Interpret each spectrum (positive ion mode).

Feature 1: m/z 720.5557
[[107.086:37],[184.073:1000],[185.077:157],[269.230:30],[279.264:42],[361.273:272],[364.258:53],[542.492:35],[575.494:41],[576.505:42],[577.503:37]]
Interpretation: C39H79NO8P+; most likely C39H78NO8P as [M+H]+. No structure assigned. Retention time: 9.1 min.
Peaks:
361.273: C23H37O3+

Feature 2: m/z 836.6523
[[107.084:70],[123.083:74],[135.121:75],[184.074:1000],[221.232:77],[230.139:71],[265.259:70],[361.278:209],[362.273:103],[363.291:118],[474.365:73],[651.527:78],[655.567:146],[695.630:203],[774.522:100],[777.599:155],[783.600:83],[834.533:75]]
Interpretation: Best ion formula, uncertain: C49H91NO7P+. A better scan would help confirm this. Retention time: 8.7 min.
Peaks:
107.084: C8H11+
230.139: C11H20NO4+
362.273: C22H36NO3+
363.291: C23H39O3+
783.600: C49H84O5P+

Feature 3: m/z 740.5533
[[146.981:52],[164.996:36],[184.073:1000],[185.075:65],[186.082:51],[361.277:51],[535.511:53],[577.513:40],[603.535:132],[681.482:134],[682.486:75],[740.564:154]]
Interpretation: Likely the lipid PC O-34:4 (C42H78NO7P, [M+H]+). Retention time: 13.2 min.
Peaks:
361.277: C23H37O3+
535.511: C35H67O3+
681.482: C39H70O7P+
682.486: C38H69NO7P+
740.564: C42H79NO7P+ precursor

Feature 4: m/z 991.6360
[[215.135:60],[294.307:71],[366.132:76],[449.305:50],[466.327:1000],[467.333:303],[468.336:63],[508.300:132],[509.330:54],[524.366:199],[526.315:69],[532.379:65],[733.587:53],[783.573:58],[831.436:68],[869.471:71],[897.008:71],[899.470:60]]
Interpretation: Best ion formula, uncertain: C54H96KO13+. Another ion of the same compound would help confirm this. Retention time: 7.6 min.

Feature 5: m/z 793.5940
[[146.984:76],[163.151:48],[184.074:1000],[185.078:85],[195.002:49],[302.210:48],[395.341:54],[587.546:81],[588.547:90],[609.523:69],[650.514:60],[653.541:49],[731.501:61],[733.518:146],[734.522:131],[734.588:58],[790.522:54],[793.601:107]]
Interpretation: Best ion formula, uncertain: C46H83NO7P+. The selected precursor is its M+1 isotope peak. Retention time: 12.0 min.

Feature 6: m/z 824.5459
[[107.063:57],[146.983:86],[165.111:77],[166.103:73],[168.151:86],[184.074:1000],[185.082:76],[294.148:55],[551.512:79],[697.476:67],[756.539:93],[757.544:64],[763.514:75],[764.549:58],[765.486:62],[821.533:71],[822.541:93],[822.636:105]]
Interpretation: Best ion formula, uncertain: C45H79NO10P+. Retention time: 13.1 min.
Peaks:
165.111: C7H17O4+
185.082: C9H13O4+
757.544: C42H78O9P+

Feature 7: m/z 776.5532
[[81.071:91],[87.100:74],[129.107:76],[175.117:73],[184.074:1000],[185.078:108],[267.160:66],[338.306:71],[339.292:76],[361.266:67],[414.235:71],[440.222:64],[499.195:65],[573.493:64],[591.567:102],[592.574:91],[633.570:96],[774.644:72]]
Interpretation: Best ion formula, uncertain: C45H79NO7P+. Retention time: 7.2 min.
Peaks:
81.071: C6H9+
267.160: C15H23O4+
338.306: C21H40NO2+
339.292: C21H39O3+
440.222: C22H35NO6P+
573.493: C37H65O4+

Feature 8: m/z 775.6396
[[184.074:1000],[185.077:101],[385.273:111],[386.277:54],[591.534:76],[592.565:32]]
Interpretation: Tentatively the lipid PC O-36:1 (C44H88NO7P, [M+H]+). The selected precursor is its M+1 isotope peak. Retention time: 8.3 min.

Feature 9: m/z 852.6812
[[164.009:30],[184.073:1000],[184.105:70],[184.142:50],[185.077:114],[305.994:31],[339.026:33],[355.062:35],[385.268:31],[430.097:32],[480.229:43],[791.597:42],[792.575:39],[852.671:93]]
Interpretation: Best ion formula, uncertain: C50H95NO7P+. Retention time: 10.6 min.

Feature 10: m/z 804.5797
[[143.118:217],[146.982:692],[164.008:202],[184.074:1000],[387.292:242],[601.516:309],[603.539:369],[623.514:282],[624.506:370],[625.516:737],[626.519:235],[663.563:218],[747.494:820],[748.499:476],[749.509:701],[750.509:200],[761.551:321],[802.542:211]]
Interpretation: Best ion formula, uncertain: C47H83NO7P+. A better scan would help confirm this. Retention time: 13.1 min.

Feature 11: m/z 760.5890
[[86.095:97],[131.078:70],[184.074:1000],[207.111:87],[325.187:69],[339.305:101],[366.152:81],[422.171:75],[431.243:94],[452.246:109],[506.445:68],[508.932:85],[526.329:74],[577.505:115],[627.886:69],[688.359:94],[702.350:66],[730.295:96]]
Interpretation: Best ion formula, uncertain: C42H83NO8P+. Retention time: 5.8 min.
Peaks:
339.305: C25H39+
452.246: C20H39NO8P+

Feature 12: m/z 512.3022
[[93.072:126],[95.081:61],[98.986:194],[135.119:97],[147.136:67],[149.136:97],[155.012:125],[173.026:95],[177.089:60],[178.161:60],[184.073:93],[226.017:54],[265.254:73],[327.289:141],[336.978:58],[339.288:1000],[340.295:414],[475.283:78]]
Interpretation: Best ion formula, uncertain: C23H47NO9P+. A better scan would help confirm this. Retention time: 7.1 min.
Peaks:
93.072: C7H9+
98.986: H4O4P+
135.119: C10H15+
178.161: C12H20N+
265.254: C18H33O+
327.289: C20H39O3+
339.288: C21H39O3+

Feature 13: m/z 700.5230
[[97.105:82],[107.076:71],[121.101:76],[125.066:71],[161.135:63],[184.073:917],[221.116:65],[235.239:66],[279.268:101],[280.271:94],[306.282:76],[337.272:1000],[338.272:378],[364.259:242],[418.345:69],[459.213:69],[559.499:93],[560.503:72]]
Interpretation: Best ion formula, uncertain: C39H75NO7P+. Retention time: 11.8 min.
Peaks:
121.101: C9H13+
221.116: C13H17O3+
279.268: C19H35O+
306.282: C20H36NO+
337.272: C21H37O3+
364.259: C18H39NO4P+
418.345: C23H49NO3P+

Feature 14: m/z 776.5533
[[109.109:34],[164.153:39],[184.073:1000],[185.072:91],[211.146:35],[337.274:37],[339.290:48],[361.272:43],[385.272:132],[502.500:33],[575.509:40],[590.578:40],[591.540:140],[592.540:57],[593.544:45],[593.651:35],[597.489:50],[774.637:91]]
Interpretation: Best ion formula, uncertain: C45H79NO7P+. A better scan would help confirm this. Retention time: 7.8 min.
Peaks:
339.290: C21H39O3+
361.272: C23H37O3+
575.509: C37H67O4+
591.540: C38H71O4+

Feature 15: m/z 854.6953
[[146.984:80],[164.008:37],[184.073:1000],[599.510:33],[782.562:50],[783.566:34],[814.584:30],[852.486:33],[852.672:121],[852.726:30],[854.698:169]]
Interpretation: Tentatively the lipid PC O-42:3 (C50H96NO7P, [M+H]+). Retention time: 13.2 min.
Peaks:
146.984: C4H4O4P+
854.698: C50H97NO7P+ precursor

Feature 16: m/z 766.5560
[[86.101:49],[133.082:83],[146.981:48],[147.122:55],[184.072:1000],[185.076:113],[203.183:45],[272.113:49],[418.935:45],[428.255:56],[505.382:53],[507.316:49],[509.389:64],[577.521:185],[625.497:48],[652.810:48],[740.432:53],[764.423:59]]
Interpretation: Best ion formula, uncertain: C40H81NO10P+. A better scan would help confirm this. Retention time: 7.3 min.
Peaks:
272.113: C12H18NO6+
577.521: C37H69O4+

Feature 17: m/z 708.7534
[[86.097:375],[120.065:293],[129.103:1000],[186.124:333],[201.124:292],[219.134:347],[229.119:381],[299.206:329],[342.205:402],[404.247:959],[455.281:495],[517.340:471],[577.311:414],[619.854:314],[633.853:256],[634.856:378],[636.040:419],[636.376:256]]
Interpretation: Small ions: 120.065 C4H10NO3+, 86.097 C5H12N+. Retention time: 4.4 min.

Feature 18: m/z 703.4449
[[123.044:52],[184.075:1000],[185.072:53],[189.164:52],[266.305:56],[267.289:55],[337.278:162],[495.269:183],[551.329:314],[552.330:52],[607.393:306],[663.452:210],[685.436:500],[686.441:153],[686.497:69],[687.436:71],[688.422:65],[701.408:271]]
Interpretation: Mass differences fit H2O to 685.436. Candidate ion formulas, none certain: C46H59N2O4+ (78% of fragment height). Retention time: 13.0 min.

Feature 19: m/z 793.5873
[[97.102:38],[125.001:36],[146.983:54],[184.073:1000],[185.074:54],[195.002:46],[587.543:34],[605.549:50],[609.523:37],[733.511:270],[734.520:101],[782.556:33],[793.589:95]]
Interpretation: Best ion formula, uncertain: C45H82N2O7P+. A better scan would help confirm this. Retention time: 11.4 min.
Peaks:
146.983: C4H4O4P+
734.520: C42H73NO7P+
793.589: C45H82N2O7P+ precursor

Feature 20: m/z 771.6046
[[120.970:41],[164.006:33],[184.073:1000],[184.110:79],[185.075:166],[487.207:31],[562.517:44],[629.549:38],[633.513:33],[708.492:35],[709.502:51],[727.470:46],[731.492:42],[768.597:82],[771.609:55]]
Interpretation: Best ion formula, uncertain: C43H84N2O7P+. Retention time: 12.9 min.
Peaks:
120.970: C2H2O4P+
184.110: C6H19NO3P+
771.609: C43H84N2O7P+ precursor

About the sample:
Sample origin: Homo sapiens
Instrument: maXis
Preparation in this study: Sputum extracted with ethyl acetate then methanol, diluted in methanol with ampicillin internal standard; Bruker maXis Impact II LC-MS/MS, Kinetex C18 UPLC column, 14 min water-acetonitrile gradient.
Material: sputum
Clinical group: cystic fibrosis
Method: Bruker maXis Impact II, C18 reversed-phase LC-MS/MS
Extract: ethyl acetate and methanol
Project: Longitudinal CF Sputum Samples
Tags: Cystic Fibrosis
